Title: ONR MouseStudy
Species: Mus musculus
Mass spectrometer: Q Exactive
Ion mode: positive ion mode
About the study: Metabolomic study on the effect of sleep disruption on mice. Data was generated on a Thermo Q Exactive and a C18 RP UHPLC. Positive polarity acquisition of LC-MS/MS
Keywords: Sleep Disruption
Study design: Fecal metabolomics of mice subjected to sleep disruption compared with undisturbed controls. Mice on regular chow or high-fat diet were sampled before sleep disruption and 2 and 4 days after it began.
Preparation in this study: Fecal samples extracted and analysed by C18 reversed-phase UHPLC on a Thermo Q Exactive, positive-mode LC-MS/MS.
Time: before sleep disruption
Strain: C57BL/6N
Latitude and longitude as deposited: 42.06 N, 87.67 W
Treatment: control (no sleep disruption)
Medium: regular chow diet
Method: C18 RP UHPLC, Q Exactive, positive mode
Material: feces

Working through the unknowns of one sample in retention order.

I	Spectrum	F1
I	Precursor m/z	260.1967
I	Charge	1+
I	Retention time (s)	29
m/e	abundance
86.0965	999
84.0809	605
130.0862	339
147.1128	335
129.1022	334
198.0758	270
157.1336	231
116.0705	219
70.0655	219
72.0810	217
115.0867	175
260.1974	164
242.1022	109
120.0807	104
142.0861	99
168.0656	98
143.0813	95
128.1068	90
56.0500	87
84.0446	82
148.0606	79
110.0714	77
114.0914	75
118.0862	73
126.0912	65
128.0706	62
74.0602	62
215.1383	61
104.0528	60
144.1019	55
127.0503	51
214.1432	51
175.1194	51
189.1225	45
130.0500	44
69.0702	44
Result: Tentatively Lysyl-Isoleucine, CCC(C)C(NC(=O)C(N)CCCCN)C(=O)O or a related isomer (C12H25N3O3, [M+H]+). Likely class: Carboxylic acids and derivatives. (p = 0.64).
Fragment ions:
- 260.1974 precursor
- 215.1383 C10H19N2O3+ (C2H7N lost)
- 214.1432 C11H20NO3+ (CH6N2 lost)
- 189.1225 C8H17N2O3+ (C4H9N lost)
- 157.1336 C8H17N2O+ (C4H9NO2 lost)
- 147.1128 C6H15N2O2+ (C6H11NO lost)
- 144.1019 C7H14NO2+ (C5H12N2O lost)
- 143.0813 C6H11N2O2+ (C6H15NO lost)
- 142.0861 C7H12NO2+ (C5H14N2O lost)
- 130.0862 C6H12NO2+ (C6H14N2O lost)
- 130.0500 C5H8NO3+ (C7H18N2 lost)
- 129.1022 C6H13N2O+ (C6H13NO2 lost)
- 128.1068 C7H14NO+ (C5H12N2O2 lost)
- 128.0706 C6H10NO2+ (C6H16N2O lost)
- 127.0503 C5H7N2O2+ (C7H19NO lost)
- 126.0912 C7H12NO+ (C5H14N2O2 lost)
- 120.0807 C8H10N+ (C4H16N2O3 lost)
- 118.0862 C5H12NO2+ (C7H14N2O lost)
- 116.0705 C5H10NO2+ (C7H16N2O lost)
- 115.0867 C5H11N2O+ (C7H15NO2 lost)
- 114.0914 C6H12NO+ (C6H14N2O2 lost)
- 110.0714 C5H8N3+ (C7H18O3 lost)
- 86.0965 C5H12N+ (C7H14N2O3 lost)
- 84.0809 C5H10N+ (C7H16N2O3 lost)
- 84.0446 C4H6NO+ (C8H20N2O2 lost)
- 74.0602 C3H8NO+ (C9H18N2O2 lost)
- 72.0810 C4H10N+ (C8H16N2O3 lost)
- 70.0655 C4H8N+ (C8H18N2O3 lost)
- 69.0702 C5H9+ (C7H17N3O3 lost)
- 56.0500 C3H6N+

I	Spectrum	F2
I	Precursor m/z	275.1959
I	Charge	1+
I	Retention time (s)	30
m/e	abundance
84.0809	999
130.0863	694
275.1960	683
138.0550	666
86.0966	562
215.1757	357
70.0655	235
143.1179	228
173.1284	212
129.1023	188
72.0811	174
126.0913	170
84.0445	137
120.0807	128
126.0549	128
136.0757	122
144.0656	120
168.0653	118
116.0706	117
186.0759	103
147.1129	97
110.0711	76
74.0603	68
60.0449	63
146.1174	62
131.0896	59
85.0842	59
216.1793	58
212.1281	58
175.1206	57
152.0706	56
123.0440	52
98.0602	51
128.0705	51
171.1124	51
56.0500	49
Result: Tentative composition C13H27N2O4+. (p = 0.70).
Fragment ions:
- 275.1960 precursor
- 215.1757 C11H23N2O2+ (C2H4O2 lost)
- 212.1281 C11H18NO3+ (C2H9NO lost)
- 173.1284 C8H17N2O2+ (C5H10O2 lost)
- 171.1124 C8H15N2O2+ (C5H12O2 lost)
- 147.1129 C6H15N2O2+ (C7H12O2 lost)
- 146.1174 C7H16NO2+ (C6H11NO2 lost)
- 144.0656 C6H10NO3+ (C7H17NO lost)
- 143.1179 C7H15N2O+ (C6H12O3 lost)
- 138.0550 C7H8NO2+ (C6H19NO2 lost)
- 136.0757 C8H10NO+ (C5H17NO3 lost)
- 130.0863 C6H12NO2+ (C7H15NO2 lost)
- 129.1023 C6H13N2O+ (C7H14O3 lost)
- 128.0705 C6H10NO2+ (C7H17NO2 lost)
- 126.0913 C7H12NO+ (C6H15NO3 lost)
- 126.0549 C6H8NO2+ (C7H19NO2 lost)
- 123.0440 C7H7O2+ (C6H20N2O2 lost)
- 120.0807 C8H10N+ (C5H17NO4 lost)
- 116.0706 C5H10NO2+ (C8H17NO2 lost)
- 98.0602 C5H8NO+ (C8H19NO3 lost)
- 86.0966 C5H12N+ (C8H15NO4 lost)
- 84.0809 C5H10N+ (C8H17NO4 lost)
- 84.0445 C4H6NO+ (C9H21NO3 lost)
- 74.0603 C3H8NO+
- 72.0811 C4H10N+
- 70.0655 C4H8N+
- 60.0449 C2H6NO+
- 56.0500 C3H6N+

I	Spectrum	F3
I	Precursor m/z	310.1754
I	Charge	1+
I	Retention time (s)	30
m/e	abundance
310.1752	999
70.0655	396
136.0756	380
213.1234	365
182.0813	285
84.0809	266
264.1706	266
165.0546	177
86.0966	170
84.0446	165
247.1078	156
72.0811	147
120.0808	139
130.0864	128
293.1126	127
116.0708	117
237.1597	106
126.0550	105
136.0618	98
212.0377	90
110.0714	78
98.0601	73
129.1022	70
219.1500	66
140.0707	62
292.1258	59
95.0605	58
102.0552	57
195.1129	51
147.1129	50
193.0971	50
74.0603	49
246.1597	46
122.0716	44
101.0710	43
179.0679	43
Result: Tentatively Pro-Pro-Pro, O=C(O)C1CCCN1C(=O)C1CCCN1C(=O)C1CCCN1 or a related isomer (C15H23N3O4, [M+H]+). Likely class: Polypeptides. (p = 0.68).
Fragment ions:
- 310.1752 precursor
- 264.1706 C14H22N3O2+ (CH2O2 lost)
- 247.1078 C13H15N2O3+ (C2H9NO lost)
- 246.1597 C14H20N3O+ (CH2O2 + H2O lost)
- 237.1597 C13H21N2O2+ (C2H3NO2 lost)
- 219.1500 C13H19N2O+ (C2H5NO3 lost)
- 213.1234 C10H17N2O3+ (C5H7NO lost)
- 195.1129 C10H15N2O2+ (C5H9NO2 lost)
- 193.0971 C10H13N2O2+ (C5H11NO2 lost)
- 182.0813 C9H12NO3+ (C6H12N2O lost)
- 179.0679 C8H9N3O2+•
- 165.0546 C9H9O3+ (C6H15N3O lost)
- 147.1129 C6H15N2O2+ (C9H9NO2 lost)
- 140.0707 C7H10NO2+ (C8H14N2O2 lost)
- 136.0756 C8H10NO+ (C7H14N2O3 lost)
- 130.0864 C6H12NO2+ (C9H12N2O2 lost)
- 129.1022 C6H13N2O+ (C9H11NO3 lost)
- 126.0550 C6H8NO2+ (C9H16N2O2 lost)
- 122.0716 C6H8N3+ (C9H16O4 lost)
- 120.0808 C8H10N+ (C7H14N2O4 lost)
- 116.0708 C5H10NO2+ (C10H14N2O2 lost)
- 110.0714 C5H8N3+
- 102.0552 C4H8NO2+
- 101.0710 C4H9N2O+
- 98.0601 C5H8NO+
- 95.0605 C5H7N2+
- 86.0966 C5H12N+
- 84.0809 C5H10N+
- 84.0446 C4H6NO+
- 74.0603 C3H8NO+
- 72.0811 C4H10N+
- 70.0655 C4H8N+
Chance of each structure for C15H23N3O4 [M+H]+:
- Pro-Pro-Pro, O=C(O)C1CCCN1C(=O)C1CCCN1C(=O)C1CCCN1: 68%
- none of these: 32%

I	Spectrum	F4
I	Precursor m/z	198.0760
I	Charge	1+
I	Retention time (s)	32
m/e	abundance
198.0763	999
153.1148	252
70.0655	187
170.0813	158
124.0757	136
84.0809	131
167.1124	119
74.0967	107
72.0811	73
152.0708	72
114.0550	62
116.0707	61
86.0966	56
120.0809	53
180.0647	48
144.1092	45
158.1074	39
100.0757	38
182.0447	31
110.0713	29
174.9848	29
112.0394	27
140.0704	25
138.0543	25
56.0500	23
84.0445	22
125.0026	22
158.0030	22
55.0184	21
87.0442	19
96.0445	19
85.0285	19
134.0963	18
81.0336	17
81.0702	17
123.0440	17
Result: C9H12NO4+; most likely C9H11NO4 as [M+H]+. No structure assigned. (p = 0.73).
Fragment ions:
- 198.0763 precursor
- 182.0447 C8H8NO4+ (CH4 lost)
- 180.0647 C9H10NO3+ (H2O lost)
- 170.0813 C8H12NO3+ (CO lost)
- 152.0708 C8H10NO2+ (CH2O2 lost)
- 140.0704 C7H10NO2+ (C2H2O2 lost)
- 138.0543 C7H8NO2+ (C2H4O2 lost)
- 124.0757 C7H10NO+ (C2H2O3 lost)
- 123.0440 C7H7O2+ (C2H5NO2 lost)
- 120.0809 C8H10N+ (CH2O4 lost)
- 116.0707 C5H10NO2+ (C4H2O2 lost)
- 114.0550 C5H8NO2+ (C4H4O2 lost)
- 112.0394 C5H6NO2+ (C4H6O2 lost)
- 100.0757 C5H10NO+ (C4H2O3 lost)
- 96.0445 C5H6NO+ (C4H6O3 lost)
- 87.0442 C4H7O2+ (C5H5NO2 lost)
- 85.0285 C4H5O2+ (C5H7NO2 lost)
- 84.0809 C5H10N+ (C4H2O4 lost)
- 84.0445 C4H6NO+ (C5H6O3 lost)
- 81.0702 C6H9+ (C3H3NO4 lost)
- 81.0336 C5H5O+ (C4H7NO3 lost)
- 70.0655 C4H8N+ (C5H4O4 lost)
- 56.0500 C3H6N+ (C6H6O4 lost)
- 55.0184 C3H3O+ (C6H9NO3 lost)
Chance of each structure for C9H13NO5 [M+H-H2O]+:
- Succinyl-L-proline, O=C(O)CCC(=O)N1CCCC1C(=O)O: 18%
- none of these: 82%

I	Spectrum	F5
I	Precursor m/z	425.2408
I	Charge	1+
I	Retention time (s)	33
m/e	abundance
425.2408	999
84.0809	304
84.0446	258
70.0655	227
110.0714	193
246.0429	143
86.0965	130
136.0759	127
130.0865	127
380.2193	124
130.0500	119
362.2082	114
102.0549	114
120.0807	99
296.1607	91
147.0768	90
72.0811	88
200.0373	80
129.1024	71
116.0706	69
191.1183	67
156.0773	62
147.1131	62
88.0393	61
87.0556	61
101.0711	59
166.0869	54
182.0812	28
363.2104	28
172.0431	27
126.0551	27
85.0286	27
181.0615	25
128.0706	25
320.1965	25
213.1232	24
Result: Tentative composition C20H33N4O6+. This ion alone may not settle the call. (p = 0.61).
Fragment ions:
- 425.2408 precursor
- 380.2193 C19H30N3O5+ (CH3NO lost)
- 362.2082 C19H28N3O4+ (CH5NO2 lost)
- 320.1965 C17H26N3O3+ (C3H7NO3 lost)
- 296.1607 C14H22N3O4+ (C6H11NO2 lost)
- 213.1232 C10H17N2O3+
- 191.1183 C11H15N2O+
- 182.0812 C9H12NO3+
- 181.0615 C8H9N2O3+
- 166.0869 C9H12NO2+
- 156.0773 C6H10N3O2+
- 147.1131 C6H15N2O2+
- 147.0768 C5H11N2O3+
- 136.0759 C8H10NO+
- 130.0865 C6H12NO2+
- 130.0500 C5H8NO3+
- 129.1024 C6H13N2O+
- 128.0706 C6H10NO2+
- 126.0551 C6H8NO2+
- 120.0807 C8H10N+
- 116.0706 C5H10NO2+
- 110.0714 C5H8N3+
- 102.0549 C4H8NO2+
- 101.0711 C4H9N2O+
- 88.0393 C3H6NO2+
- 87.0556 C3H7N2O+
- 86.0965 C5H12N+
- 85.0286 C4H5O2+
- 84.0809 C5H10N+
- 84.0446 C4H6NO+
- 72.0811 C4H10N+
- 70.0655 C4H8N+

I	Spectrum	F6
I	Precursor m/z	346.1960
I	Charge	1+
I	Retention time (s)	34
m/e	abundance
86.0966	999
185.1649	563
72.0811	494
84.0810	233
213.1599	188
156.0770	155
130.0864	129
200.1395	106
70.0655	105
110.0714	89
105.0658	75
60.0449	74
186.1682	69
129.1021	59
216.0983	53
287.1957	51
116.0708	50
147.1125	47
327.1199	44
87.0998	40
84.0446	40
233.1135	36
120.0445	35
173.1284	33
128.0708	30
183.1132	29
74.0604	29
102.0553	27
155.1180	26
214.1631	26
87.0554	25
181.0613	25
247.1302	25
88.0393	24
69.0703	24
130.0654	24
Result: C15H28N3O6+; most likely C15H27N3O6 as [M+H]+. No structure assigned. (p = 0.97).
Fragment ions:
- 287.1957 C14H27N2O4+ (CHNO2 lost)
- 216.0983 C8H14N3O4+ (C7H14O2 lost)
- 213.1599 C11H21N2O2+ (C4H7NO4 lost)
- 200.1395 C9H18N3O2+ (C6H10O4 lost)
- 185.1649 C10H21N2O+ (C5H7NO5 lost)
- 156.0770 C6H10N3O2+ (C9H18O4 lost)
- 147.1125 C6H15N2O2+ (C9H13NO4 lost)
- 130.0864 C6H12NO2+
- 129.1021 C6H13N2O+
- 116.0708 C5H10NO2+
- 110.0714 C5H8N3+
- 105.0658 C3H9N2O2+
- 86.0966 C5H12N+
- 84.0810 C5H10N+
- 84.0446 C4H6NO+
- 72.0811 C4H10N+
- 70.0655 C4H8N+
- 60.0449 C2H6NO+
Chance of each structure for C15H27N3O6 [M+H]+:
- Val-Leu-Asp, CC(C)CC(NC(=O)C(N)C(C)C)C(=O)NC(CC(=O)O)C(=O)O: 11%
- Val-Ile-Asp, CCC(C)C(NC(=O)C(N)C(C)C)C(=O)NC(CC(=O)O)C(=O)O: 5%
- Leu-Val-Asp, CC(C)CC(N)C(=O)NC(C(=O)NC(CC(=O)O)C(=O)O)C(C)C: 3%
- none of these: 81%

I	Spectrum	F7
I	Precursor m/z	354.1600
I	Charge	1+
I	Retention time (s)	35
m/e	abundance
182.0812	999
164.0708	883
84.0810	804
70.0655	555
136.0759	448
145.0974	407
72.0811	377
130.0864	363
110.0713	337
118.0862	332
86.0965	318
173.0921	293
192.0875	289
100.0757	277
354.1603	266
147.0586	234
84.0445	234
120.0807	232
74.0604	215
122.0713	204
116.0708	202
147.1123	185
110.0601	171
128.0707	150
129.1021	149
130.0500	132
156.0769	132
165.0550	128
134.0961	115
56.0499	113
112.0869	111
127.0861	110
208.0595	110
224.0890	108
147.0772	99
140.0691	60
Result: By mass alone: 147.1123 C6H15N2O2+, 136.0759 C8H10NO+, 134.0961 C9H12N+, 130.0500 C5H8NO3+, 120.0807 C8H10N+, 118.0862 C5H12NO2+, 116.0708 C5H10NO2+, 86.0965 C5H12N+, 84.0810 C5H10N+, 84.0445 C4H6NO+, 74.0604 C3H8NO+, 72.0811 C4H10N+, 70.0655 C4H8N+, 56.0499 C3H6N+. Often a marker: 136.0759 (tyrosine immonium), 120.0807 (phenylalanine immonium), 86.0965 (leucine or isoleucine immonium); isomers are possible.

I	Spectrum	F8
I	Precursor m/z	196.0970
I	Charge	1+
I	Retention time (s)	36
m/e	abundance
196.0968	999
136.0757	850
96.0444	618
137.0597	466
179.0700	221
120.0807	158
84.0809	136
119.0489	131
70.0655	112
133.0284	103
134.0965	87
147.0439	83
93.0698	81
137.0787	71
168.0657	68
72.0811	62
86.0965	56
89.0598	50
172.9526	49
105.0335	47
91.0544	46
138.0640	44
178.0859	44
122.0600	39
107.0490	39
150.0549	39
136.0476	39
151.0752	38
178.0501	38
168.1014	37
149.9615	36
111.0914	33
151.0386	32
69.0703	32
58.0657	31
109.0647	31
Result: Tentative composition C10H14NO3+. A better scan would help confirm this. (p = 0.90).
Fragment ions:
- 196.0968 precursor
- 179.0700 C10H11O3+ (NH3 lost)
- 178.0859 C10H12NO2+ (H2O lost)
- 168.1014 C9H14NO2+ (CO lost)
- 168.0657 C8H10NO3+ (C2H4 lost)
- 151.0752 C9H11O2+ (CH3NO lost)
- 150.0549 C8H8NO2+ (C2H6O lost)
- 147.0439 C9H7O2+ (CH7NO lost)
- 137.0597 C8H9O2+ (C2H5NO lost)
- 136.0757 C8H10NO+ (C2H4O2 lost)
- 134.0965 C9H12N+ (CH2O3 lost)
- 133.0284 C8H5O2+ (C2H9NO lost)
- 122.0600 C7H8NO+ (C3H6O2 lost)
- 120.0807 C8H10N+ (C2H4O3 lost)
- 119.0489 C8H7O+ (C2H7NO2 lost)
- 107.0490 C7H7O+ (C3H7NO2 lost)
- 105.0335 C7H5O+ (C3H9NO2 lost)
- 96.0444 C5H6NO+ (C5H8O2 lost)
- 93.0698 C7H9+ (C3H5NO3 lost)
- 91.0544 C7H7+ (C3H7NO3 lost)
- 89.0598 C4H9O2+ (C6H5NO lost)
- 84.0809 C5H10N+ (C5H4O3 lost)
- 72.0811 C4H10N+ (C6H4O3 lost)
- 70.0655 C4H8N+ (C6H6O3 lost)

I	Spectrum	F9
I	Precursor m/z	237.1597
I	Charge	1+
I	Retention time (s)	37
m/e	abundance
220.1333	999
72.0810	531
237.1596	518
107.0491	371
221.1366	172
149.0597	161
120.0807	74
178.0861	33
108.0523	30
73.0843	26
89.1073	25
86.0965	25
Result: [M+H]+ of C13H20N2O2; best candidate, uncertain: N-(4-aminobutyl)-3-(4-hydroxyphenyl)propanimidic acid, NCCCCNC(=O)CCc1ccc(O)cc1. (p = 0.62).
Fragment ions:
- 237.1596 precursor
- 220.1333 C13H18NO2+ (NH3 lost)
- 149.0597 C9H9O2+ (C4H12N2 lost)
- 120.0807 C8H10N+ (C5H11NO2 lost)
- 107.0491 C7H7O+ (C6H14N2O lost)
- 72.0810 C4H10N+ (C9H11NO2 lost)
Chance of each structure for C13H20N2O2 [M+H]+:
- N-(4-aminobutyl)-3-(4-hydroxyphenyl)propanimidic acid, NCCCCNC(=O)CCc1ccc(O)cc1: 62%
- N-(4-aminobutyl)-3-(2-hydroxyphenyl)propanamide, NCCCCNC(=O)CCc1ccccc1O: 5%
- none of these: 33%

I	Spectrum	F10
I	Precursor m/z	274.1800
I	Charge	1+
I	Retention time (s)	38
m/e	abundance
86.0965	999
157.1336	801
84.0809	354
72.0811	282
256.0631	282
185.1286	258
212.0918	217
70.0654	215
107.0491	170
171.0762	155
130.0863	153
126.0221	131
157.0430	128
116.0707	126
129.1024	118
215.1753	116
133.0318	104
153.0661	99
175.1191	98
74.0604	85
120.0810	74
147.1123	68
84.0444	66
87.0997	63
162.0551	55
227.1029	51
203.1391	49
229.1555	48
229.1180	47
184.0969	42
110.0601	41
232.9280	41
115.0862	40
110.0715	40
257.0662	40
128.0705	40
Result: By mass alone: 120.0810 C8H10N+, 116.0707 C5H10NO2+, 86.0965 C5H12N+, 84.0809 C5H10N+, 84.0444 C4H6NO+, 74.0604 C3H8NO+, 72.0811 C4H10N+, 70.0654 C4H8N+. Often a marker: 86.0965 (leucine or isoleucine immonium), 84.0809 (lysine or pipecolate immonium), 70.0654 (proline immonium); isomers are possible.

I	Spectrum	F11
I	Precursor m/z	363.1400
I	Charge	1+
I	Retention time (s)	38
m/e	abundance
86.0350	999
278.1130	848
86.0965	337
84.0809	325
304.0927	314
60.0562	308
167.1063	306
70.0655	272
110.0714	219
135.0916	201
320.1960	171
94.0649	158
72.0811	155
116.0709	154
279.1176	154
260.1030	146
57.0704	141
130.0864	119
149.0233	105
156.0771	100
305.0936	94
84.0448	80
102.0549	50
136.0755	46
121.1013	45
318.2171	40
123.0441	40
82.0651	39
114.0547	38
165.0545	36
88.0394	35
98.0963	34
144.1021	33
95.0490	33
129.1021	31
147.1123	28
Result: By mass alone: 135.0916 C8H11N2+, 116.0709 C5H10NO2+, 94.0649 C6H8N+, 86.0965 C5H12N+, 84.0809 C5H10N+, 84.0448 C4H6NO+, 72.0811 C4H10N+, 70.0655 C4H8N+, 57.0704 C4H9+. Often a marker: 86.0965 (leucine or isoleucine immonium), 84.0809 (lysine or pipecolate immonium), 70.0655 (proline immonium); isomers are possible.

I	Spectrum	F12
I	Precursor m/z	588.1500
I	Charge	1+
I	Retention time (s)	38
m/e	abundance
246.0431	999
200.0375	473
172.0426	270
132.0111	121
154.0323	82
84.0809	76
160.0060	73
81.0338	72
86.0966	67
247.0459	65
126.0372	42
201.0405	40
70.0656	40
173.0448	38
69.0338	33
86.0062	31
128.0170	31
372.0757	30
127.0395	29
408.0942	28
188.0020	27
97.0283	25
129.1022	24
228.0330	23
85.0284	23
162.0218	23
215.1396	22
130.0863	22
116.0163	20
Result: By mass alone: 86.0966 C5H12N+, 84.0809 C5H10N+, 81.0338 C5H5O+.

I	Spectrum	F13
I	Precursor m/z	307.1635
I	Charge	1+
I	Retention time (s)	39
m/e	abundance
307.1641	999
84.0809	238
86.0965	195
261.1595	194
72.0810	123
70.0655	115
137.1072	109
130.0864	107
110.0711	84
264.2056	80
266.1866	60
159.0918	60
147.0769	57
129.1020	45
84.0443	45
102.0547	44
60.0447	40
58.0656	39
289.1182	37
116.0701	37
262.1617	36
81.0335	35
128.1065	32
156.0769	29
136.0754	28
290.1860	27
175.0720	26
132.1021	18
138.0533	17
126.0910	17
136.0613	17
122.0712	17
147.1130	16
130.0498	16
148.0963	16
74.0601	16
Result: Tentative composition C16H23N2O4+. (p = 0.74).
Fragment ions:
- 307.1641 precursor
- 261.1595 C15H21N2O2+ (CH2O2 lost)
- 175.0720 C6H11N2O4+ (C10H12 lost)
- 159.0918 C10H11N2+ (C6H12O4 lost)
- 148.0963 C6H14NO3+ (C10H9NO lost)
- 147.1130 C6H15N2O2+ (C10H8O2 lost)
- 147.0769 C5H11N2O3+ (C11H12O lost)
- 137.1072 C8H13N2+ (C8H10O4 lost)
- 136.0754 C8H10NO+ (C8H13NO3 lost)
- 136.0613 C4H10NO4+ (C12H13N lost)
- 132.1021 C6H14NO2+ (C10H9NO2 lost)
- 130.0864 C6H12NO2+ (C10H11NO2 lost)
- 130.0498 C5H8NO3+ (C11H15NO lost)
- 129.1020 C6H13N2O+ (C10H10O3 lost)
- 128.1065 C7H14NO+ (C9H9NO3 lost)
- 126.0910 C7H12NO+ (C9H11NO3 lost)
- 116.0701 C5H10NO2+ (C11H13NO2 lost)
- 102.0547 C4H8NO2+
- 86.0965 C5H12N+
- 84.0809 C5H10N+
- 84.0443 C4H6NO+
- 81.0335 C5H5O+
- 74.0601 C3H8NO+
- 72.0810 C4H10N+
- 70.0655 C4H8N+
- 60.0447 C2H6NO+
- 58.0656 C3H8N+

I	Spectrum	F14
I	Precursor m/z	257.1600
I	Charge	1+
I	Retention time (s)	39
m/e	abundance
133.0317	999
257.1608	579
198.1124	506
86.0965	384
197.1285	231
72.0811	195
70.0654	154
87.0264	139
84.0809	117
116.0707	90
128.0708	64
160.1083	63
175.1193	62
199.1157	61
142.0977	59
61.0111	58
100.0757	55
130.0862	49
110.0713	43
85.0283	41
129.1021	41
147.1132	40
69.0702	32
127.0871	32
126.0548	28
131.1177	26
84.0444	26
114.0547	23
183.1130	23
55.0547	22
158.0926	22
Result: C11H21N4O3+; most likely C11H20N4O3 as [M+H]+. No structure assigned. (p = 0.95).
Fragment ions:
- 257.1608 precursor
- 198.1124 C10H16NO3+ (CH5N3 lost)
- 197.1285 C10H17N2O2+ (CH4N2O lost)
- 175.1193 C6H15N4O2+ (C5H6O lost)
- 160.1083 C6H14N3O2+ (C5H7NO lost)
- 142.0977 C6H12N3O+ (C5H9NO2 lost)
- 130.0862 C6H12NO2+ (C5H9N3O lost)
- 129.1021 C6H13N2O+ (C5H8N2O2 lost)
- 128.0708 C6H10NO2+ (C5H11N3O lost)
- 116.0707 C5H10NO2+ (C6H11N3O lost)
- 110.0713 C5H8N3+ (C6H13NO3 lost)
- 100.0757 C5H10NO+ (C6H11N3O2 lost)
- 86.0965 C5H12N+ (C6H9N3O3 lost)
- 85.0283 C4H5O2+ (C7H16N4O lost)
- 84.0809 C5H10N+ (C6H11N3O3 lost)
- 72.0811 C4H10N+ (C7H11N3O3 lost)
- 70.0654 C4H8N+ (C7H13N3O3 lost)
Chance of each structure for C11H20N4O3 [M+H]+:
- N=C(N)NCCCCC(=O)N1CCCC1C(=O)O (in silico): 12%
- none of these: 88%

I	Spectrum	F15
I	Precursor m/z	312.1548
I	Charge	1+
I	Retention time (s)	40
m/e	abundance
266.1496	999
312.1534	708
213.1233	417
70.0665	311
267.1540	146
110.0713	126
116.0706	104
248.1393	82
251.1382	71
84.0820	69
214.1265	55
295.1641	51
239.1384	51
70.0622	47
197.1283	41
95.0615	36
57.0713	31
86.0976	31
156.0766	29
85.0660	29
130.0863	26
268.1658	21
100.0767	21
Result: Tentative composition C12H23N3NaO5+. This ion alone may not settle the call.

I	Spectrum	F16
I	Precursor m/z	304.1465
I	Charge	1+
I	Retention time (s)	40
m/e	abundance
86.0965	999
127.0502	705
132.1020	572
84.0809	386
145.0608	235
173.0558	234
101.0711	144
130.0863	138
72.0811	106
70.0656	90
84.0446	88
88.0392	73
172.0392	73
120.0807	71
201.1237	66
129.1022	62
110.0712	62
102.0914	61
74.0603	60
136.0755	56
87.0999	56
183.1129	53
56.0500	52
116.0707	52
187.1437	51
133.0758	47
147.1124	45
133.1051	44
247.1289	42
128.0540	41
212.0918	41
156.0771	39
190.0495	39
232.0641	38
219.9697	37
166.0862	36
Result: By mass alone: 120.0807 C8H10N+, 116.0707 C5H10NO2+, 101.0711 C4H9N2O+, 88.0392 C3H6NO2+, 86.0965 C5H12N+, 84.0809 C5H10N+, 84.0446 C4H6NO+, 74.0603 C3H8NO+, 72.0811 C4H10N+, 70.0656 C4H8N+, 56.0500 C3H6N+. Often a marker: 86.0965 (leucine or isoleucine immonium), 84.0809 (lysine or pipecolate immonium); isomers are possible.
